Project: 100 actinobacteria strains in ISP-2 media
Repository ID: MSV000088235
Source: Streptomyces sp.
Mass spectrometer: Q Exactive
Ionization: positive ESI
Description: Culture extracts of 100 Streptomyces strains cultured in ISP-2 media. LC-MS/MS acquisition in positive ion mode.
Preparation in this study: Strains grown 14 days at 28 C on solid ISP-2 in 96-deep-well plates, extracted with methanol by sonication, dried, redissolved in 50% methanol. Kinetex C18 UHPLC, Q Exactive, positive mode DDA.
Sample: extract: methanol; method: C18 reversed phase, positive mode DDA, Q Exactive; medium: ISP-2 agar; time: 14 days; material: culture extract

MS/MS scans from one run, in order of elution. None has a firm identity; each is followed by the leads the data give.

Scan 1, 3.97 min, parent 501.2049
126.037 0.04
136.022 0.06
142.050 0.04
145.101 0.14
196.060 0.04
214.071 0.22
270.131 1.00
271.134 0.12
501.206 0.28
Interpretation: Fragments with one fitting formula: 145.101 C11H13+. Tentative formulas, best first: C26H33N2O6S+, score 0.38. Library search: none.

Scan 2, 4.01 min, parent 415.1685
126.037 0.08 = C6H8NS+
136.021 0.07 = C7H6NS+
145.101 0.22 = C11H13+
146.045 0.16 = C5H8NO4+
162.037 0.05 = C9H8NS+
176.053 0.04 = C10H10NS+
188.053 0.06 = C11H10NS+
270.131 1.00 = C17H20NS+
271.134 0.11
415.168 0.27 = precursor
Interpretation: Ion C22H27N2O4S+, likely [M+H]+ of C22H26N2O4S; structure open.

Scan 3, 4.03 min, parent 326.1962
109.065 0.10 = C7H9O+
109.101 0.94 = C8H13+
111.117 0.19 = C8H15+
114.055 1.00 = C5H8NO2+
124.076 0.08 = C7H10NO+
137.060 0.25 = C8H9O2+
137.096 0.25 = C9H13O+
142.050 0.13 = C6H8NO3+
152.071 0.44 = C8H10NO2+
154.086 0.35 = C8H12NO2+
154.123 0.79 = C9H16NO+
166.123 0.33 = C10H16NO+
172.097 0.23 = C8H14NO3+
180.065 0.31 = C9H10NO3+
198.076 0.21 = C9H12NO4+
224.164 0.39 = C13H22NO2+
252.159 0.12 = C14H22NO3+ (C3H6O2 lost)
270.170 0.08 = C14H24NO4+ (C3H4O lost)
290.175 0.68 = C17H24NO3+ (2 H2O lost)
291.178 0.08
308.185 0.52 = C17H26NO4+ (H2O lost)
326.196 0.70 = precursor
Interpretation: [M+H-H2O]+ of C17H29NO6; a weak lead is CCC=C(C)C(O)C(C)C(=O)NCC(=O)C(C)C(O)C(C)C(=O)O or something close to it.
Chance of each structure: CCC=C(C)C(O)C(C)C(=O)NCC(=O)C(C)C(O)C(C)C(=O)O as [M+H-H2O]+ 31%; CCC(O)C(C)=CC(C)C(=O)NCC(=O)C(C)C(O)C(C)C(=O)O as [M+H-H2O]+ 10%; CC=CC(C)=CC(C)C(=O)NCC(=O)C(C)C(O)C(C)C(=O)O as [M+H]+ (in silico) 5%; Alpiniamide C, CCC=C(C)C(O)C(C)C(=O)NCC(=O)C(C)=CC(C)C(=O)O as [M+H]+ 3%; something else 51%

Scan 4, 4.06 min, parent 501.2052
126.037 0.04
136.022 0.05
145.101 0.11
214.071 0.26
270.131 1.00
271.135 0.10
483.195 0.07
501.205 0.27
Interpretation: Fragments with one fitting formula: 145.101 C11H13+. Tentative formulas, best first: C26H33N2O6S+, score 0.42. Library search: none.

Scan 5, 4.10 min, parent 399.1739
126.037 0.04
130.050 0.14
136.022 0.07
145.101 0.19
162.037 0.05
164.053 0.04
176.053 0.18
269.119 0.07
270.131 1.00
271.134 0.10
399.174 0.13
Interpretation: Neutral losses: C5H7NO3 to 270.131. Tentative formulas, best first: C22H27N2O3S+, score 0.63. The first would be C22H26N2O3S as [M+H]+. Under C22H27N2O3S+: assigned ions: 270.131 C17H20NS+, 176.053 C10H10NS+, 164.053 C9H10NS+, 162.037 C9H8NS+, 145.101 C11H13+, 136.022 C7H6NS+, 130.050 C5H8NO3+, 126.037 C6H8NS+. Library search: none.

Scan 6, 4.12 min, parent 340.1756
113.060 0.31 = C6H9O2+
121.101 0.18 = C9H13+
135.117 0.20 = C10H15+
145.101 0.33 = C11H13+
156.065 0.22 = C7H10NO3+
159.117 0.20 = C12H15+
189.091 0.22 = C12H13O2+
198.076 0.52 = C9H12NO4+
215.180 0.42 = C16H23+
217.086 0.50
231.102 0.28 = C14H15O3+
248.128 0.30 = C14H18NO3+ (C3H8O3 lost)
249.059 0.18
249.112 0.21 = C14H17O4+ (C3H9NO2 lost)
258.113 1.00 = C15H16NO3+ (C2H10O3 lost)
259.097 0.97 = C15H15O4+ (C2H11NO2 lost)
276.123 0.98 = C15H18NO4+ (C2H8O2 lost)
277.107 0.28 = C15H17O5+ (C2H9NO lost)
294.134 0.19 = C15H20NO5+ (C2H6O lost)
295.118 0.25 = C15H19O6+ (C2H7N lost)
306.170 0.31
324.098 0.25
Interpretation: Best ion formula, uncertain: C17H26NO6+.

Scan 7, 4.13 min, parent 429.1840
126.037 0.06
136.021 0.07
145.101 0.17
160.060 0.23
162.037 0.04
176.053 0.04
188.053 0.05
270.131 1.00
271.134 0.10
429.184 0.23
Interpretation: Fragments with one fitting formula: 145.101 C11H13+. Tentative formulas, best first: C23H29N2O4S+, score 0.47. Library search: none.

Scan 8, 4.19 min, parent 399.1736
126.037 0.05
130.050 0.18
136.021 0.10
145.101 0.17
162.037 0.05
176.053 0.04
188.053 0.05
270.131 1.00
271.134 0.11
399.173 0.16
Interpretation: Neutral losses: C5H7NO3 to 270.131. Tentative formulas, best first: C22H27N2O3S+, score 0.67. The first would be C22H26N2O3S as [M+H]+. Under C22H27N2O3S+: assigned ions: 270.131 C17H20NS+, 188.053 C11H10NS+, 176.053 C10H10NS+, 162.037 C9H8NS+, 145.101 C11H13+, 136.021 C7H6NS+, 130.050 C5H8NO3+, 126.037 C6H8NS+. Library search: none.

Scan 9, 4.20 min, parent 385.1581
126.037 0.11 = C6H8NS+
136.021 0.05 = C7H6NS+
145.101 0.36 = C11H13+
162.037 0.05 = C9H8NS+
176.053 0.05 = C10H10NS+
188.053 0.05 = C11H10NS+
270.131 1.00 = C17H20NS+
271.134 0.11
385.158 0.52 = precursor
Interpretation: Best ion formula, uncertain: C21H25N2O3S+.

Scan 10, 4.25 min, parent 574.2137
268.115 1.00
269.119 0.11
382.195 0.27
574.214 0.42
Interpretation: Tentative formulas, best first: C26H40NO9S2+, score 0.15. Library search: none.

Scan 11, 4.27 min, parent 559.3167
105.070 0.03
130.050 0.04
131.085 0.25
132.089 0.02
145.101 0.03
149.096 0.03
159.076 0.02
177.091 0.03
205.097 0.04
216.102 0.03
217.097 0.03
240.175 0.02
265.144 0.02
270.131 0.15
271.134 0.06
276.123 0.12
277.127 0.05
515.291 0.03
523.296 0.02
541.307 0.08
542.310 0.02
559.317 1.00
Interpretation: Neutral losses: H2O to 541.307. Fragments with one fitting formula: 159.076 C6H11N2O3+, 149.096 C10H13O+, 145.101 C11H13+, 131.085 C10H11+, 130.050 C5H8NO3+, 105.070 C8H9+. Tentative formulas, best first: C26H47N4O7S+, score 0.36. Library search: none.

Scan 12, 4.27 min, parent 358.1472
114.055 0.07 = C5H8NO2+
121.101 0.03 = C9H13+
133.101 0.03 = C10H13+
145.101 0.67 = C11H13+
146.105 0.04
152.071 0.04 = C8H10NO2+
168.048 0.05 = C8H10NOS+
214.053 0.13 = C9H12NO3S+
250.053 0.06 = C12H12NO3S+
264.069 0.09 = C13H14NO3S+ (C7H10 lost)
270.131 0.03 = C17H20NS+ (C3H4O3 lost)
276.069 0.07 = C14H14NO3S+ (C6H10 lost)
288.069 0.04 = C15H14NO3S+ (C5H10 lost)
295.180 0.26
304.191 0.03
312.142 0.12 = C19H22NOS+ (CH2O2 lost)
316.116 0.07
317.120 0.03
317.172 0.19
340.212 0.05
341.169 0.06
358.147 1.00 = precursor
Interpretation: Best ion formula, uncertain: C20H24NO3S+.

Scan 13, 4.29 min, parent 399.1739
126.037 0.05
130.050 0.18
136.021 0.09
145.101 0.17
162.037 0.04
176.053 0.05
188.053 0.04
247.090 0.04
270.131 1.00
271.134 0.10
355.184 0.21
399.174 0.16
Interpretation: Neutral losses: CO2 to 355.184, C5H7NO3 to 270.131. Tentative formulas, best first: C22H27N2O3S+, score 0.52. The first would be C22H26N2O3S as [M+H]+. Under C22H27N2O3S+: main product ions: 355.184 C21H27N2OS+, 270.131 C17H20NS+, 247.090 C13H15N2OS+, 188.053 C11H10NS+, 176.053 C10H10NS+, 162.037 C9H8NS+, 145.101 C11H13+, 136.021 C7H6NS+, 130.050 C5H8NO3+, 126.037 C6H8NS+. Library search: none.

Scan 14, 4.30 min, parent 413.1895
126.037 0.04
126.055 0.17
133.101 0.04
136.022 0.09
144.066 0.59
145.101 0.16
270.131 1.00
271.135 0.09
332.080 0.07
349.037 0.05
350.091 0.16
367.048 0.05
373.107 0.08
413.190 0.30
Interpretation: Fragments with one fitting formula: 145.101 C11H13+, 144.066 C6H10NO3+, 126.055 C6H8NO2+. Tentative formulas, best first: C23H29N2O3S+, score 0.28. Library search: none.

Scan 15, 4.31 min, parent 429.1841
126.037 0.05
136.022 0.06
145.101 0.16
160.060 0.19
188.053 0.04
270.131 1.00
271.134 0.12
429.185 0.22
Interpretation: Tentative formulas, best first: C23H29N2O4S+, score 0.58. The first would be C23H28N2O4S as [M+H]+. Under C23H29N2O4S+: assigned ions: 270.131 C17H20NS+, 188.053 C11H10NS+, 160.060 C6H10NO4+, 145.101 C11H13+, 136.022 C7H6NS+, 126.037 C6H8NS+. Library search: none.

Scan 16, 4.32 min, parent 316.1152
112.039 0.07 = C5H6NO2+
123.080 0.01 = C8H11O+
154.050 0.04 = C7H8NO3+
165.091 0.16 = C10H13O2+
172.060 0.04 = C7H10NO4+
175.075 0.02 = C11H11O2+
216.102 0.06 = C13H14NO2+
217.086 0.03 = C13H13O3+ (C2H6NNaO2 lost)
241.085 0.01 = C15H13O3+ (H6NNaO2 lost)
258.112 0.02 = C15H16NO3+ (H3NaO2 lost)
259.096 0.04 = C15H15O4+ (H4NNaO lost)
276.123 0.10 = C15H18NO4+ (HNaO lost)
299.089 0.06 = C15H16NaO5+ (NH3 lost)
316.116 1.00 = precursor
Interpretation: Best ion formula, uncertain: C15H19NNaO5+.
Chance of each structure for C15H19NO5 [M+Na]+: COc1ccc(CCN2CC(C(=O)O)CC2=O)cc1OC 17%; something else 83%

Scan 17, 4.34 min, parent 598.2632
235.096 0.06
236.143 0.05 = C17H18N+
277.107 0.21
304.152 0.10
305.136 1.00
306.139 0.09
316.116 0.69
317.119 0.07
406.192 0.21 = C27H24N3O+
Interpretation: Best ion formula, uncertain: C31H37N5NaO6+. This ion alone may not settle the call.

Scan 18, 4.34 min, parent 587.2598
165.091 0.06 = C10H13O2+
172.060 0.07 = C7H10NO4+
235.096 0.19 = C13H15O4+
259.096 0.14 = C15H15O4+
276.123 0.16 = C15H18NO4+
277.107 1.00 = C15H17O5+
278.110 0.09
294.133 0.06 = C15H20NO5+
Interpretation: Ion C30H39N2O10+, likely [2M+H]+ of C15H19NO5; structure open. This ion alone may not settle the call.

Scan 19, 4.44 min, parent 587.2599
165.091 0.05 = C10H13O2+
172.060 0.06 = C7H10NO4+
235.096 0.18 = C13H15O4+
259.096 0.12 = C15H15O4+
276.123 0.18 = C15H18NO4+
277.107 1.00 = C15H17O5+
278.111 0.09
294.133 0.06 = C15H20NO5+
Interpretation: Ion C30H39N2O10+, likely [2M+H]+ of C15H19NO5; structure open. This ion alone may not settle the call.

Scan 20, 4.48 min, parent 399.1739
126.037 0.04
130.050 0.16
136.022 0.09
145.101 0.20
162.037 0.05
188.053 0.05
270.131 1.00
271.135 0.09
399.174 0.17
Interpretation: Neutral losses: C5H7NO3 to 270.131. Tentative formulas, best first: C22H27N2O3S+, score 0.54. The first would be C22H26N2O3S as [M+H]+. Under C22H27N2O3S+: peaks explained: 270.131 C17H20NS+, 188.053 C11H10NS+, 162.037 C9H8NS+, 145.101 C11H13+, 136.022 C7H6NS+, 130.050 C5H8NO3+, 126.037 C6H8NS+. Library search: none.

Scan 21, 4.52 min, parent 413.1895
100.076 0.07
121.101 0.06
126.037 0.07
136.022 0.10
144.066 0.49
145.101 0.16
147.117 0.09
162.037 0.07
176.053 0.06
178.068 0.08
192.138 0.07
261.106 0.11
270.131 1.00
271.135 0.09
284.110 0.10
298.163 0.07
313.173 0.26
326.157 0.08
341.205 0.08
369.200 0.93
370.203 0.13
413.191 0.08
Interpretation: Neutral losses: CO2 to 369.200. Fragments with one fitting formula: 147.117 C11H15+, 145.101 C11H13+, 144.066 C6H10NO3+, 121.101 C9H13+. Tentative formulas, best first: C23H29N2O3S+, score 0.39. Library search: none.

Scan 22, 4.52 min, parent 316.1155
107.085 0.03 = C8H11+
111.044 0.03 = C6H7O2+
111.080 0.03 = C7H11O+
113.060 0.03 = C6H9O2+
123.080 0.04 = C8H11O+
125.096 0.03 = C8H13O+
143.086 0.03 = C11H11+
159.117 0.03 = C12H15+
165.091 0.05 = C10H13O2+
171.065 0.11 = C8H11O4+
229.122 0.06 = C15H17O2+ (H2NNaO3 lost)
247.133 0.11 = C15H19O3+ (NNaO2 lost)
248.137 0.04
261.148 0.08
262.152 0.03
265.143 0.06
266.147 0.03
276.123 0.05 = C15H18NO4+ (HNaO lost)
279.159 0.16
280.163 0.07
299.089 0.06 = C15H16NaO5+ (NH3 lost)
316.116 1.00 = precursor
Interpretation: Ion C15H19NNaO5+, likely [M+Na]+ of C15H19NO5; structure open. This ion alone may not settle the call.
